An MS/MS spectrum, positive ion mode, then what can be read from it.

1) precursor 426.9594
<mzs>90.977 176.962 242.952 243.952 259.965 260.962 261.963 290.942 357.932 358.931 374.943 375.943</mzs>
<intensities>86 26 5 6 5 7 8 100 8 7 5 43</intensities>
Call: Reads as inorganic or metal-containing ion. (p = 0.80). Elutes at 0.6 min.

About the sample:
Species: Stachytarpheta cayennensis
Acquired on: Q Exactive
Material: plant
Method: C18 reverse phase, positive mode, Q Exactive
Latitude and longitude as deposited: 21.64 N, 158.07 W
Extract: methanol-water (4:1)
Study: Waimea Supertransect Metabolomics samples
